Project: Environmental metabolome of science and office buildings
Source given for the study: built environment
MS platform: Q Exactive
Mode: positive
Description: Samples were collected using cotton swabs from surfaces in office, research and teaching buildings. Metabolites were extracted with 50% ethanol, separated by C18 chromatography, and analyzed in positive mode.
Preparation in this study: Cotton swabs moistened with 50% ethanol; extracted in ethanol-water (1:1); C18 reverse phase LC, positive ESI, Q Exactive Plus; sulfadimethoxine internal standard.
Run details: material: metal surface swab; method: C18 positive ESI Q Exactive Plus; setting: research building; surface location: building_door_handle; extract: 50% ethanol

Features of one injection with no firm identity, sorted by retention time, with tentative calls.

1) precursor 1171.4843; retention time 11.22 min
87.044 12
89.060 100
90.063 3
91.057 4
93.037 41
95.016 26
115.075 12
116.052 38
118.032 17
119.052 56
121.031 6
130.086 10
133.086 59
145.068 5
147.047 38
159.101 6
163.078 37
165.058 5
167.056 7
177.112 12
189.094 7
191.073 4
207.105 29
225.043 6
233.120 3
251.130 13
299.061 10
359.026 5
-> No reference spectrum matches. No confident formula. By mass alone: 130.086 C6H12NO2+, 115.075 C6H11O2+, 89.060 C4H9O2+, 87.044 C4H7O2+.

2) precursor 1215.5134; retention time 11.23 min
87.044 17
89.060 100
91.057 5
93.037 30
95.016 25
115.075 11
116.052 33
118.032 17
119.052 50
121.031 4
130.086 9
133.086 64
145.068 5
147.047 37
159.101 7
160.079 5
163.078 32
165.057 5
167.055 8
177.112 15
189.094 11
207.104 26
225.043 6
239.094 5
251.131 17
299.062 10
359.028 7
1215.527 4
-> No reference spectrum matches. No confident formula. By mass alone: 130.086 C6H12NO2+, 115.075 C6H11O2+, 89.060 C4H9O2+, 87.044 C4H7O2+.

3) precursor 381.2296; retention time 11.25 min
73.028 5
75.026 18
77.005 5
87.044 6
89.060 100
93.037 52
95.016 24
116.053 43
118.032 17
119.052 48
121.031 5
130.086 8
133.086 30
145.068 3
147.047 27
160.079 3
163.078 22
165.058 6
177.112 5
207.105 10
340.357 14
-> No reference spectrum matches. Tentative formulas, best first: C18H37O6S+ 0.11. By mass alone: 130.086 C6H12NO2+, 89.060 C4H9O2+, 87.044 C4H7O2+.

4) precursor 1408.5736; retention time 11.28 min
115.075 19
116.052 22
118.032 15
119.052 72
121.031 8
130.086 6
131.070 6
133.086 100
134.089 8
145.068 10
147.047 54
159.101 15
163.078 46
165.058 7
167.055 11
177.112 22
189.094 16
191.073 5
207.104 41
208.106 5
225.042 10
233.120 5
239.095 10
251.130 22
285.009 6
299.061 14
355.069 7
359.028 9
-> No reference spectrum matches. No confident formula. By mass alone: 159.101 C8H15O3+, 131.070 C6H11O3+, 130.086 C6H12NO2+, 115.075 C6H11O2+.

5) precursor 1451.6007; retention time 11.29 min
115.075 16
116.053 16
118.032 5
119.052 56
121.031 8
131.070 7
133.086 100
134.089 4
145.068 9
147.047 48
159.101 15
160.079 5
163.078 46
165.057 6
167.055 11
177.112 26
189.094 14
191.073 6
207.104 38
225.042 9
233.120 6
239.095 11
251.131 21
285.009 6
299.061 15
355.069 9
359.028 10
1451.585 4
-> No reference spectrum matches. No confident formula. By mass alone: 159.101 C8H15O3+, 131.070 C6H11O3+, 115.075 C6H11O2+.

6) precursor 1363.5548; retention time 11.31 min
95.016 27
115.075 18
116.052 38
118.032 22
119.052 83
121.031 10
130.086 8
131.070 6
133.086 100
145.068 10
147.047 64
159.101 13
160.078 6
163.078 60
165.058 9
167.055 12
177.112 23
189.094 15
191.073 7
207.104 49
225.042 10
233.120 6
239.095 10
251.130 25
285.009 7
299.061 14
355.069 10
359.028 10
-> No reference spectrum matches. No confident formula. By mass alone: 159.101 C8H15O3+, 131.070 C6H11O3+, 130.086 C6H12NO2+, 115.075 C6H11O2+.

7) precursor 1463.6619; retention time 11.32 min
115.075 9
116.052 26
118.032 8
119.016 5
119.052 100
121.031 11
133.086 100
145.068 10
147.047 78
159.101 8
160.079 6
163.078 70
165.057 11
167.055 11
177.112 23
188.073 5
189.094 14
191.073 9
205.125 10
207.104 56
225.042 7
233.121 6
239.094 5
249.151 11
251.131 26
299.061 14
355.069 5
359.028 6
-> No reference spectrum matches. No confident formula. By mass alone: 159.101 C8H15O3+, 115.075 C6H11O2+.

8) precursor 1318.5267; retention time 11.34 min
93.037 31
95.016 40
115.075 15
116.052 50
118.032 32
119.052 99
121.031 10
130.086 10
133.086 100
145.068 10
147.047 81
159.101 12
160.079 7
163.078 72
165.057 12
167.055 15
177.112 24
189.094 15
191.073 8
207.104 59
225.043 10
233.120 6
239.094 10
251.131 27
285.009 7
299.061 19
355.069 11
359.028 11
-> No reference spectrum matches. No confident formula. By mass alone: 159.101 C8H15O3+, 130.086 C6H12NO2+, 115.075 C6H11O2+.

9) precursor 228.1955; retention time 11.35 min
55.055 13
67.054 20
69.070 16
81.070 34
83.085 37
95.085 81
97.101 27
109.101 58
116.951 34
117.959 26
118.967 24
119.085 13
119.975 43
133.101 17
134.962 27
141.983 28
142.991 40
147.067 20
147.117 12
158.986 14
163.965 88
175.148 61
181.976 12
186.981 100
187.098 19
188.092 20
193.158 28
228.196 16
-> Composition C13H26NO2+; not identified further. Some main peaks are unassigned, so the spectrum may be mixed.

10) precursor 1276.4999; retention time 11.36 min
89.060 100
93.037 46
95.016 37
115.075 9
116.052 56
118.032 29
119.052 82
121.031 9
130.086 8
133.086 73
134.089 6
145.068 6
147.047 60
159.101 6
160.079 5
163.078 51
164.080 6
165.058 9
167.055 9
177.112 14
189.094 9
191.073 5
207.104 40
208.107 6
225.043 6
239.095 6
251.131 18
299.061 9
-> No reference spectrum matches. No confident formula. By mass alone: 159.101 C8H15O3+, 130.086 C6H12NO2+, 115.075 C6H11O2+, 89.060 C4H9O2+.

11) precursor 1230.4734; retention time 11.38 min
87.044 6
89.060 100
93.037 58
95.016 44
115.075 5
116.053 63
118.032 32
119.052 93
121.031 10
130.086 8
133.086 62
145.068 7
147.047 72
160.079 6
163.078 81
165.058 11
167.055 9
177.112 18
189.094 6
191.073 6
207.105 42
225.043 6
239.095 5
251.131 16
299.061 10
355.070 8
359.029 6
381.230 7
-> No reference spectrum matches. No confident formula. By mass alone: 130.086 C6H12NO2+, 89.060 C4H9O2+, 87.044 C4H7O2+.

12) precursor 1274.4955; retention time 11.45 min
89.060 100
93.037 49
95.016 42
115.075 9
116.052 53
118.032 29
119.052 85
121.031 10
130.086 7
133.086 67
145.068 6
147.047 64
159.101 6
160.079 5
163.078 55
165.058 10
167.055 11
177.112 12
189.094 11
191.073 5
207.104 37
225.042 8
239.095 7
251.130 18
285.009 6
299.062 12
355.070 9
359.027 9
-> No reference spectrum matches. No confident formula. By mass alone: 159.101 C8H15O3+, 130.086 C6H12NO2+, 115.075 C6H11O2+, 89.060 C4H9O2+.

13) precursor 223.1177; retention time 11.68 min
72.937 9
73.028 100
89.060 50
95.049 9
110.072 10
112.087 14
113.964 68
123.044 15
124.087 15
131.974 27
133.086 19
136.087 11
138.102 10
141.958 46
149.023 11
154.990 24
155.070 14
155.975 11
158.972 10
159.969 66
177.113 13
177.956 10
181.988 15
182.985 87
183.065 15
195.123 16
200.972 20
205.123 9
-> Tentatively 2-[2-[2-(2-hydroxyethoxy)ethoxy]ethoxy]ethyl formate, O=COCCOCCOCCOCCO or a related isomer (C9H18O6, [M+H]+). Some main peaks are unassigned, so the spectrum may be mixed.

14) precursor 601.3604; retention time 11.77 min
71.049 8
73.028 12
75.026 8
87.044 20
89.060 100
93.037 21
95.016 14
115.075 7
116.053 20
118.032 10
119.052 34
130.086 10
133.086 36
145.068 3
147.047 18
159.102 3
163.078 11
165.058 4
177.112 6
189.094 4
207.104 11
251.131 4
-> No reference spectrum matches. No confident formula. By mass alone: 130.086 C6H12NO2+, 115.075 C6H11O2+, 89.060 C4H9O2+, 87.044 C4H7O2+, 73.028 C3H5O2+, 71.049 C4H7O+.

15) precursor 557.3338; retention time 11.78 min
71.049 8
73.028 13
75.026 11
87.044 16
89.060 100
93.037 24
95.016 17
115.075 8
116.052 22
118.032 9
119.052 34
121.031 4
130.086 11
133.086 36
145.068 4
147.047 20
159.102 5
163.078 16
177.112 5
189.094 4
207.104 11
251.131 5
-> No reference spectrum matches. No confident formula. By mass alone: 159.102 C8H15O3+, 130.086 C6H12NO2+, 115.075 C6H11O2+, 89.060 C4H9O2+, 87.044 C4H7O2+, 73.028 C3H5O2+, 71.049 C4H7O+.
